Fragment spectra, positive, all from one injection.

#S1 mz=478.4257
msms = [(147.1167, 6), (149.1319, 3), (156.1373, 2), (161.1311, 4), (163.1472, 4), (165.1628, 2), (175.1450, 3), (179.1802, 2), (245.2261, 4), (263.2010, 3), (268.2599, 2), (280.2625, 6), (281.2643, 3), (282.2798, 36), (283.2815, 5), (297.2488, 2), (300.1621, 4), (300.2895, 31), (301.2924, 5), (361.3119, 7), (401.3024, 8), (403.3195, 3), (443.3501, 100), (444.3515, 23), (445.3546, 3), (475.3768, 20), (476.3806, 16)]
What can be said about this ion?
Tentative composition C30H56NO3+. Some main peaks are unassigned, so the spectrum may be mixed. It comes off at 369 s.

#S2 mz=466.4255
msms = [(156.1387, 3), (163.1465, 2), (170.1529, 3), (198.1856, 2), (212.2009, 2), (240.2310, 4), (254.2492, 4), (268.2635, 100, "C17H34NO+"), (269.2684, 20), (286.2728, 16, "C17H36NO2+"), (287.2771, 3), (433.3254, 2)]
What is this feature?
Ion C29H56NO3+, likely [M+H]+ of C29H55NO3; structure open. This scan alone may not settle the call. Confidence 0.72. It comes off at 369 s.

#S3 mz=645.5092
msms = [(145.1009, 5, "C11H13+"), (159.1158, 8, "C12H15+"), (161.1316, 5, "C12H17+"), (199.1477, 8, "C15H19+"), (201.1627, 3), (209.1322, 6, "C16H17+"), (211.1476, 8, "C16H19+"), (213.1638, 10, "C16H21+"), (227.1430, 12, "C16H19O+"), (227.1801, 8), (229.1581, 5, "C16H21O+"), (241.1948, 5, "C18H25+"), (245.1530, 7, "C16H21O2+"), (301.2168, 3), (303.2315, 4), (317.2470, 3), (319.2430, 15), (320.2455, 3), (337.2523, 27, "C24H33O+"), (338.2565, 8), (355.2635, 11), (397.3091, 15, "C27H41O2+"), (398.3138, 4), (411.3250, 100, "C28H43O2+"), (412.3298, 37), (413.3336, 4), (429.3348, 5, "C28H45O3+"), (643.4519, 4)]
What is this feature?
Likely CCCCCCC=CCCCCCCCC(=O)OC1CCC2(C)C(C1)CC(O)C1C2CC(O)C2(C)C(C(C)CCC(=O)O)CCC12 or a close isomer (C40H68O6, [M+H]+). Class: Steroids and steroid derivatives. Confidence 0.83. It comes off at 370 s.
Structure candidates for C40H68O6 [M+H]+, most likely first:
CCCCCCC=CCCCCCCCC(=O)OC1CCC2(C)C(C1)CC(O)C1C2CC(O)C2(C)C(C(C)CCC(=O)O)CCC12, p=0.09
C=CCCCCCCCCCC(=O)OC1CCC2(C)C(C1)CC(O)C1C2CC(O)C2(C)C(C(C)CCC(=O)OC(C)(C)C)CCC12 (in silico), p=0.03
other, p=0.88

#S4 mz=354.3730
msms = [(158.1543, 2, "C9H20NO+"), (172.1699, 1), (268.2660, 1), (284.2947, 29, "C18H38NO+ (loss of C5H10)"), (285.2979, 6), (310.3115, 1), (354.3730, 100, "C23H48NO+ (precursor)")]
Best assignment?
Ion C23H48NO+, likely [M+H]+ of C23H47NO; structure open. This scan alone may not settle the call. Confidence 0.88. It comes off at 371 s.
Structure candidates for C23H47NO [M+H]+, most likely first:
N,N-dimethylhenicosanamide, CCCCCCCCCCCCCCCCCCCCC(=O)N(C)C, p=0.10
N-propan-2-ylicosanamide, CCCCCCCCCCCCCCCCCCCC(=O)NC(C)C, p=0.03
other, p=0.87

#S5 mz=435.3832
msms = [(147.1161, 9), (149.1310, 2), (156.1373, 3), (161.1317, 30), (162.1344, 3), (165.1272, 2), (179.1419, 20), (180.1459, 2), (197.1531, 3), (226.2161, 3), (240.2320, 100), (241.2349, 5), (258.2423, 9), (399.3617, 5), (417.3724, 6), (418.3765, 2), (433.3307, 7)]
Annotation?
The ion is C28H51O3+. This scan alone may not settle the call. Some main peaks are unassigned, so the spectrum may be mixed. It comes off at 371 s.

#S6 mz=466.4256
msms = [(156.1374, 3), (163.1468, 2), (170.1525, 4), (184.1699, 3), (198.1850, 4), (254.2485, 3), (268.2632, 100, "C17H34NO+"), (269.2664, 21), (286.2740, 18, "C17H36NO2+"), (287.2776, 4)]
Which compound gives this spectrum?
Tentative composition C29H56NO3+. This scan alone may not settle the call. Confidence 0.77. It comes off at 372 s.

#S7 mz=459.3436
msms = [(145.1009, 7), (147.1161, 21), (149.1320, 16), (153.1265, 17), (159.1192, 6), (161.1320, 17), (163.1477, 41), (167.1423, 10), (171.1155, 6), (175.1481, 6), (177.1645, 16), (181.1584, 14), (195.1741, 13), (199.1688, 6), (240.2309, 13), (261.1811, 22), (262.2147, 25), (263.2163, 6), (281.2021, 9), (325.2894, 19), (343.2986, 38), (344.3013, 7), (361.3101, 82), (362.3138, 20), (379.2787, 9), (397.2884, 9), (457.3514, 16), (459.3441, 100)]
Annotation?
Small ions: 171.1155 C13H15+, 167.1423 C11H19O+, 163.1477 C12H19+, 161.1320 C12H17+, 149.1320 C11H17+, 147.1161 C11H15+, 145.1009 C11H13+. It comes off at 372 s.

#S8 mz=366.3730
msms = [(179.0704, 3), (209.0785, 2), (284.2946, 100, "C18H38NO+ (loss of C6H10)"), (285.2985, 19), (286.3022, 4), (309.1350, 2), (366.3727, 53, "C24H48NO+ (precursor)")]
Best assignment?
Likely N-cyclohexyloctadecanamide, CCCCCCCCCCCCCCCCCC(=O)NC1CCCCC1 or a close isomer (C24H47NO, [M+H]+). This scan alone may not settle the call. Confidence 0.73. It comes off at 373 s.
Structure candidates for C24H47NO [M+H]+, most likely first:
N-cyclohexyloctadecanamide, CCCCCCCCCCCCCCCCCC(=O)NC1CCCCC1, p=0.73
other, p=0.27

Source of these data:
MS platform: maXis
Method: LC-MS/MS, maXis Q-ToF, positive mode
Material: synthetic acyl ester mixture with fatty acid C12:1
Run type: standard
Title: Synthetic mixtures of acyl esters
Tags: acyl esters, lipid
Accession: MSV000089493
